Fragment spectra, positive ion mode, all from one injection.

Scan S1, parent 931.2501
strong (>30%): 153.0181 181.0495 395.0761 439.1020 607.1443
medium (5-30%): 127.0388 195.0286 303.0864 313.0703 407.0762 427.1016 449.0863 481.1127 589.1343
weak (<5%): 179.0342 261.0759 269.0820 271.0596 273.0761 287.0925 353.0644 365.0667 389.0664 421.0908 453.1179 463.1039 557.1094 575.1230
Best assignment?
Tentative composition C43H47O23+. It comes off at 4.7 min.
Peak assignments: m/z 127.0388 C6H7O3+; m/z 153.0181 C7H5O4+; m/z 179.0342 C9H7O4+; m/z 181.0495 C9H9O4+; m/z 195.0286 C9H7O5+; m/z 303.0864 C16H15O6+; m/z 313.0703 C17H13O6+; m/z 353.0644 C19H13O7+; m/z 365.0667 C20H13O7+; m/z 395.0761 C21H15O8+; m/z 407.0762 C22H15O8+; m/z 427.1016 C22H19O9+; m/z 439.1020 C23H19O9+; m/z 449.0863 C24H17O9+; m/z 481.1127 C25H21O10+; m/z 589.1343 C31H25O12+; m/z 607.1443 C31H27O13+

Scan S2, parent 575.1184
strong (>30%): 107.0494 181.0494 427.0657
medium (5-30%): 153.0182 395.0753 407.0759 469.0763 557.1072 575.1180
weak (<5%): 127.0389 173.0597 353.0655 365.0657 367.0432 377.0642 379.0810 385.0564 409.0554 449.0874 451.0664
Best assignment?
Ion C30H23O12+, likely [M+H]+ of C30H22O12; structure open. It comes off at 4.7 min.
Peak assignments: m/z 107.0494 C7H7O+; m/z 153.0182 C7H5O4+; m/z 181.0494 C9H9O4+; m/z 395.0753 C21H15O8+; m/z 407.0759 C22H15O8+; m/z 427.0657 C21H15O10+; m/z 469.0763 C23H17O11+; m/z 557.1072 C30H21O11+; m/z 575.1180 precursor

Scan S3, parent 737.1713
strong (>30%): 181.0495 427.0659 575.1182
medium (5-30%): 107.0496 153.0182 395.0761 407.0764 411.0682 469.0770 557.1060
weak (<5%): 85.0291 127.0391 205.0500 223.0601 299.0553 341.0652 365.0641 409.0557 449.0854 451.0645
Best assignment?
Ion C36H33O17+, likely [M+H]+ of C36H32O17; structure open. It comes off at 4.7 min.
Peak assignments: m/z 107.0496 C7H7O+; m/z 153.0182 C7H5O4+; m/z 181.0495 C9H9O4+; m/z 395.0761 C21H15O8+; m/z 407.0764 C22H15O8+; m/z 427.0659 C21H15O10+; m/z 469.0770 C23H17O11+; m/z 557.1060 C30H21O11+; m/z 575.1182 C30H23O12+

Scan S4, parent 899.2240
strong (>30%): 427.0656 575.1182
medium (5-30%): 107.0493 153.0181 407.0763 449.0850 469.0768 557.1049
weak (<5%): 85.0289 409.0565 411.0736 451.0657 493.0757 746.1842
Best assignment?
Tentative composition C40H44NaO22+. This ion alone may not settle the call. It comes off at 4.7 min.
Peak assignments: m/z 107.0493 C7H7O+; m/z 153.0181 C7H5O4+; m/z 557.1049 C28H22NaO11+

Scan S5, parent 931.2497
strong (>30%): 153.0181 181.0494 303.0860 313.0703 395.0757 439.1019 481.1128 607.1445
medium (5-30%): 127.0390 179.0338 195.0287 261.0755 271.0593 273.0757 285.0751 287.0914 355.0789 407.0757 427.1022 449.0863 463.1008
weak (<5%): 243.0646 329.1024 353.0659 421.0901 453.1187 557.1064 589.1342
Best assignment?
Tentative composition C43H47O23+. It comes off at 4.7 min.
Peak assignments: m/z 127.0390 C6H7O3+; m/z 153.0181 C7H5O4+; m/z 179.0338 C9H7O4+; m/z 181.0494 C9H9O4+; m/z 195.0287 C9H7O5+; m/z 261.0755 C14H13O5+; m/z 271.0593 C15H11O5+; m/z 273.0757 C15H13O5+; m/z 285.0751 C16H13O5+; m/z 287.0914 C16H15O5+; m/z 303.0860 C16H15O6+; m/z 313.0703 C17H13O6+; m/z 395.0757 C21H15O8+; m/z 407.0757 C22H15O8+; m/z 421.0901 C23H17O8+; m/z 427.1022 C22H19O9+; m/z 439.1019 C23H19O9+; m/z 449.0863 C24H17O9+; m/z 453.1187 C24H21O9+; m/z 463.1008 C25H19O9+; m/z 481.1128 C25H21O10+; m/z 589.1342 C31H25O12+; m/z 607.1445 C31H27O13+

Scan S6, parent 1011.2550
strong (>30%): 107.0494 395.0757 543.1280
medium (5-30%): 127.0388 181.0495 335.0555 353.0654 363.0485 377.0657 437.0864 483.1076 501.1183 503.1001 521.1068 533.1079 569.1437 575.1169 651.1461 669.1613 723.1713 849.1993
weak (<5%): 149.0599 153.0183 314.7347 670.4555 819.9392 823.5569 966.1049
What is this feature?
Tentative composition C46H47N2O24+. This ion alone may not settle the call. It comes off at 4.7 min.
Peak assignments: m/z 107.0494 C7H7O+; m/z 127.0388 C6H7O3+; m/z 149.0599 C9H9O2+; m/z 153.0183 C7H5O4+; m/z 181.0495 C9H9O4+; m/z 353.0654 C19H13O7+; m/z 363.0485 C20H11O7+; m/z 377.0657 C21H13O7+; m/z 395.0757 C21H15O8+; m/z 437.0864 C23H17O9+; m/z 651.1461 C31H27N2O14+; m/z 849.1993 C40H37N2O19+

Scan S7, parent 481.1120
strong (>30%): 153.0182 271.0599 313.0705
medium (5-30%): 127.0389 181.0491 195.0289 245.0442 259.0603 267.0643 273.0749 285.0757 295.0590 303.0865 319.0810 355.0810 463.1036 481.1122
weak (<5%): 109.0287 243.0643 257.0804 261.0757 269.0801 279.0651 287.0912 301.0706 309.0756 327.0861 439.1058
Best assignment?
Tentative composition C25H21O10+. Possibly formed in the source. It comes off at 4.7 min.
Peak assignments: m/z 127.0389 C6H7O3+; m/z 153.0182 C7H5O4+; m/z 181.0491 C9H9O4+; m/z 195.0289 C9H7O5+; m/z 243.0643 C14H11O4+; m/z 245.0442 C13H9O5+; m/z 259.0603 C14H11O5+; m/z 267.0643 C16H11O4+; m/z 271.0599 C15H11O5+; m/z 273.0749 C15H13O5+; m/z 285.0757 C16H13O5+; m/z 295.0590 C17H11O5+; m/z 301.0706 C16H13O6+; m/z 303.0865 C16H15O6+; m/z 313.0705 C17H13O6+; m/z 319.0810 C16H15O7+; m/z 355.0810 C19H15O7+; m/z 463.1036 C25H19O9+; m/z 481.1122 precursor

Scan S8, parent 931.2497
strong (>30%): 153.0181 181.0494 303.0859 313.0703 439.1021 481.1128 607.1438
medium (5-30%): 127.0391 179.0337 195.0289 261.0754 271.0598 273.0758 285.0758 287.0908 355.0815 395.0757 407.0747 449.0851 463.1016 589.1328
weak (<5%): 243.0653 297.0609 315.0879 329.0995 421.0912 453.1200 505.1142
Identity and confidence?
Tentative composition C43H47O23+. It comes off at 4.7 min.
Peak assignments: m/z 127.0391 C6H7O3+; m/z 153.0181 C7H5O4+; m/z 179.0337 C9H7O4+; m/z 181.0494 C9H9O4+; m/z 195.0289 C9H7O5+; m/z 261.0754 C14H13O5+; m/z 271.0598 C15H11O5+; m/z 273.0758 C15H13O5+; m/z 285.0758 C16H13O5+; m/z 287.0908 C16H15O5+; m/z 303.0859 C16H15O6+; m/z 313.0703 C17H13O6+; m/z 355.0815 C19H15O7+; m/z 395.0757 C21H15O8+; m/z 407.0747 C22H15O8+; m/z 439.1021 C23H19O9+; m/z 449.0851 C24H17O9+; m/z 453.1200 C24H21O9+; m/z 463.1016 C25H19O9+; m/z 481.1128 C25H21O10+; m/z 589.1328 C31H25O12+; m/z 607.1438 C31H27O13+

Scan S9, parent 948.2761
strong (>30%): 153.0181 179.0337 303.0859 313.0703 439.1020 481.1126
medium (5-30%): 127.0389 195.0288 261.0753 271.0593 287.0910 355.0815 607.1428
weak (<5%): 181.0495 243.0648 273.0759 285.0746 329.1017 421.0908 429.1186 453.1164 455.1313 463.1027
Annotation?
Tentative composition C43H50NO23+. This ion alone may not settle the call. It comes off at 4.7 min.
Peak assignments: m/z 127.0389 C6H7O3+; m/z 153.0181 C7H5O4+; m/z 179.0337 C9H7O4+; m/z 195.0288 C9H7O5+; m/z 261.0753 C14H13O5+; m/z 271.0593 C15H11O5+; m/z 287.0910 C16H15O5+; m/z 303.0859 C16H15O6+; m/z 313.0703 C17H13O6+; m/z 355.0815 C19H15O7+; m/z 439.1020 C23H19O9+; m/z 463.1027 C25H19O9+; m/z 481.1126 C25H21O10+; m/z 607.1428 C31H27O13+

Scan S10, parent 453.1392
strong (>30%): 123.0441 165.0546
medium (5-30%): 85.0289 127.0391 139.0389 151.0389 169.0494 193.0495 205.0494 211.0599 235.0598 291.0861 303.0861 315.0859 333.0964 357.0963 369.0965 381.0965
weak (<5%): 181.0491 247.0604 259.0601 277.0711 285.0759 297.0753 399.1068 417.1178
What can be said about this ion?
[M+H]+ of C21H24O11; probably Aspalathin, O=C(CCc1ccc(O)c(O)c1)c1c(O)cc(O)c(C2OC(CO)C(O)C(O)C2O)c1O or a near isomer. It comes off at 4.7 min.
Candidates for C21H24O11 [M+H]+, with the chance of each: 0.22 Aspalathin, O=C(CCc1ccc(O)c(O)c1)c1c(O)cc(O)c(C2OC(CO)C(O)C(O)C2O)c1O; 0.78 other
Peak assignments: m/z 85.0289 C4H5O2+; m/z 123.0441 C7H7O2+; m/z 127.0391 C6H7O3+; m/z 139.0389 C7H7O3+; m/z 151.0389 C8H7O3+; m/z 165.0546 C9H9O3+; m/z 169.0494 C8H9O4+; m/z 193.0495 C10H9O4+; m/z 205.0494 C11H9O4+; m/z 211.0599 C10H11O5+; m/z 235.0598 C12H11O5+; m/z 291.0861 C15H15O6+; m/z 303.0861 C16H15O6+; m/z 315.0859 C17H15O6+; m/z 333.0964 C17H17O7+; m/z 357.0963 C19H17O7+; m/z 369.0965 C20H17O7+; m/z 381.0965 C21H17O7+

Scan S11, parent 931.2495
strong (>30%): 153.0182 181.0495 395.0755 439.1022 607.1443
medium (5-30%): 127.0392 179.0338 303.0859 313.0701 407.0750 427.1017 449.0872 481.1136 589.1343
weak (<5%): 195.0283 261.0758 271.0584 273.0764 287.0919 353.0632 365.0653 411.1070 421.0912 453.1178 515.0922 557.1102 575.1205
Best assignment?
Tentative composition C43H47O23+. It comes off at 4.7 min.
Peak assignments: m/z 127.0392 C6H7O3+; m/z 153.0182 C7H5O4+; m/z 179.0338 C9H7O4+; m/z 181.0495 C9H9O4+; m/z 195.0283 C9H7O5+; m/z 303.0859 C16H15O6+; m/z 313.0701 C17H13O6+; m/z 395.0755 C21H15O8+; m/z 407.0750 C22H15O8+; m/z 421.0912 C23H17O8+; m/z 427.1017 C22H19O9+; m/z 439.1022 C23H19O9+; m/z 449.0872 C24H17O9+; m/z 481.1136 C25H21O10+; m/z 589.1343 C31H25O12+; m/z 607.1443 C31H27O13+

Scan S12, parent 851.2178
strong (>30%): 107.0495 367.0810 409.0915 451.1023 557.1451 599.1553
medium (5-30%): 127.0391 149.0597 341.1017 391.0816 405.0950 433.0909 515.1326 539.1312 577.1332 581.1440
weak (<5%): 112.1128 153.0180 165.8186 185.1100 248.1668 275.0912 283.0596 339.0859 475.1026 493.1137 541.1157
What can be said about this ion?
Tentative composition C45H39O17+. It comes off at 4.7 min.
Peak assignments: m/z 107.0495 C7H7O+; m/z 127.0391 C6H7O3+; m/z 149.0597 C9H9O2+; m/z 153.0180 C7H5O4+; m/z 283.0596 C16H11O5+; m/z 339.0859 C19H15O6+; m/z 341.1017 C19H17O6+; m/z 367.0810 C20H15O7+; m/z 391.0816 C22H15O7+; m/z 409.0915 C22H17O8+; m/z 433.0909 C24H17O8+; m/z 451.1023 C24H19O9+; m/z 515.1326 C29H23O9+; m/z 557.1451 C31H25O10+; m/z 577.1332 C30H25O12+; m/z 581.1440 C33H25O10+; m/z 599.1553 C33H27O11+

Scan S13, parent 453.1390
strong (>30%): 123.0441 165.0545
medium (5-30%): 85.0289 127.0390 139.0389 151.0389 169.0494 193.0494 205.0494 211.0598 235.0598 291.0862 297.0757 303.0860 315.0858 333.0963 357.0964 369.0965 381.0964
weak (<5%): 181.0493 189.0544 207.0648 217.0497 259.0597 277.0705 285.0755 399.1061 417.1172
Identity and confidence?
[M+H]+ of C21H24O11; probably Aspalathin, O=C(CCc1ccc(O)c(O)c1)c1c(O)cc(O)c(C2OC(CO)C(O)C(O)C2O)c1O or a near isomer. It comes off at 4.7 min.
Candidates for C21H24O11 [M+H]+, with the chance of each: 0.22 Aspalathin, O=C(CCc1ccc(O)c(O)c1)c1c(O)cc(O)c(C2OC(CO)C(O)C(O)C2O)c1O; 0.78 other
Peak assignments: m/z 85.0289 C4H5O2+; m/z 123.0441 C7H7O2+; m/z 127.0390 C6H7O3+; m/z 139.0389 C7H7O3+; m/z 151.0389 C8H7O3+; m/z 165.0545 C9H9O3+; m/z 169.0494 C8H9O4+; m/z 193.0494 C10H9O4+; m/z 205.0494 C11H9O4+; m/z 211.0598 C10H11O5+; m/z 235.0598 C12H11O5+; m/z 291.0862 C15H15O6+; m/z 303.0860 C16H15O6+; m/z 315.0858 C17H15O6+; m/z 333.0963 C17H17O7+; m/z 357.0964 C19H17O7+; m/z 369.0965 C20H17O7+; m/z 381.0964 C21H17O7+

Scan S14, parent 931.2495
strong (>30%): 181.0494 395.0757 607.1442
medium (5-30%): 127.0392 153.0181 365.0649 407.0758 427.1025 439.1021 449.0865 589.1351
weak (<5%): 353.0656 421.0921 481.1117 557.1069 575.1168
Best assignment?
Tentative composition C43H47O23+. It comes off at 4.7 min.
Peak assignments: m/z 127.0392 C6H7O3+; m/z 153.0181 C7H5O4+; m/z 181.0494 C9H9O4+; m/z 365.0649 C20H13O7+; m/z 395.0757 C21H15O8+; m/z 407.0758 C22H15O8+; m/z 427.1025 C22H19O9+; m/z 439.1021 C23H19O9+; m/z 449.0865 C24H17O9+; m/z 481.1117 C25H21O10+; m/z 589.1351 C31H25O12+; m/z 607.1442 C31H27O13+

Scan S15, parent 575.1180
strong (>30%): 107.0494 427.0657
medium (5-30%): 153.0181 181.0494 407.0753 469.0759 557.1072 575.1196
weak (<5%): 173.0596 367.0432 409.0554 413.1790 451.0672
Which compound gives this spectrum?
Ion C30H23O12+, likely [M+H]+ of C30H22O12; structure open. It comes off at 4.8 min.
Peak assignments: m/z 107.0494 C7H7O+; m/z 153.0181 C7H5O4+; m/z 181.0494 C9H9O4+; m/z 407.0753 C22H15O8+; m/z 409.0554 C21H13O9+; m/z 427.0657 C21H15O10+; m/z 469.0759 C23H17O11+; m/z 557.1072 C30H21O11+; m/z 575.1196 precursor

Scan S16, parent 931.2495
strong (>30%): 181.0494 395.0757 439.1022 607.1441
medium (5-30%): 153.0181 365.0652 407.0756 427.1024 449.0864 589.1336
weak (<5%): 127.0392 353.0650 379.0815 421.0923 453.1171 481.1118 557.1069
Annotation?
Tentative composition C43H47O23+. It comes off at 4.8 min.
Peak assignments: m/z 127.0392 C6H7O3+; m/z 153.0181 C7H5O4+; m/z 181.0494 C9H9O4+; m/z 365.0652 C20H13O7+; m/z 395.0757 C21H15O8+; m/z 407.0756 C22H15O8+; m/z 427.1024 C22H19O9+; m/z 439.1022 C23H19O9+; m/z 449.0864 C24H17O9+; m/z 589.1336 C31H25O12+; m/z 607.1441 C31H27O13+

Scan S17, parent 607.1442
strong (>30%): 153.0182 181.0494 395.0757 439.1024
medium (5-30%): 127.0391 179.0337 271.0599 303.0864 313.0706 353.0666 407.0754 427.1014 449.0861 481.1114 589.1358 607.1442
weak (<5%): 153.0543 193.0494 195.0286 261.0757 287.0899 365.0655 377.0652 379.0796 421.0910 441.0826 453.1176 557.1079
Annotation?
Ion C31H27O13+, likely [M+H]+ of C31H26O13; structure open. It comes off at 4.8 min.
Peak assignments: m/z 127.0391 C6H7O3+; m/z 153.0182 C7H5O4+; m/z 179.0337 C9H7O4+; m/z 181.0494 C9H9O4+; m/z 271.0599 C15H11O5+; m/z 303.0864 C16H15O6+; m/z 313.0706 C17H13O6+; m/z 353.0666 C19H13O7+; m/z 395.0757 C21H15O8+; m/z 407.0754 C22H15O8+; m/z 427.1014 C22H19O9+; m/z 439.1024 C23H19O9+; m/z 449.0861 C24H17O9+; m/z 481.1114 C25H21O10+; m/z 557.1079 C30H21O11+; m/z 589.1358 C31H25O12+; m/z 607.1442 precursor

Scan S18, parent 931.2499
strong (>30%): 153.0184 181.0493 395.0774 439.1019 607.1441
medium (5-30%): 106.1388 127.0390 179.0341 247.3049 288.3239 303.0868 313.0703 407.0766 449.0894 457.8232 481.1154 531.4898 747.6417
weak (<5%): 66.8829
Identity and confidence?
Tentative composition C43H47O23+. It comes off at 4.8 min.
Peak assignments: m/z 127.0390 C6H7O3+; m/z 153.0184 C7H5O4+; m/z 179.0341 C9H7O4+; m/z 181.0493 C9H9O4+; m/z 303.0868 C16H15O6+; m/z 313.0703 C17H13O6+; m/z 395.0774 C21H15O8+; m/z 407.0766 C22H15O8+; m/z 439.1019 C23H19O9+; m/z 449.0894 C24H17O9+; m/z 481.1154 C25H21O10+; m/z 607.1441 C31H27O13+

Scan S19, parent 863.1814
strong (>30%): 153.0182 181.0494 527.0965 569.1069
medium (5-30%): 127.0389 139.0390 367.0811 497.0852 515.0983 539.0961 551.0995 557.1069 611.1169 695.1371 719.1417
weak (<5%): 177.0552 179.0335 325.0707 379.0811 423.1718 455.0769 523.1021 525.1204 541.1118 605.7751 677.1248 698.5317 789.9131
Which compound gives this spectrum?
Tentative composition C45H35O18+. It comes off at 4.8 min.
Peak assignments: m/z 127.0389 C6H7O3+; m/z 139.0390 C7H7O3+; m/z 153.0182 C7H5O4+; m/z 181.0494 C9H9O4+; m/z 367.0811 C20H15O7+; m/z 497.0852 C28H17O9+; m/z 515.0983 C28H19O10+; m/z 527.0965 C29H19O10+; m/z 539.0961 C30H19O10+; m/z 541.1118 C30H21O10+; m/z 551.0995 C31H19O10+; m/z 557.1069 C30H21O11+; m/z 569.1069 C31H21O11+; m/z 611.1169 C33H23O12+; m/z 719.1417 C39H27O14+

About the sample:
Organism or sample type: Malus domestica
MS platform: Orbitrap Fusion
Material: leaf
Setting: botanical garden, adult live plants
Dataset: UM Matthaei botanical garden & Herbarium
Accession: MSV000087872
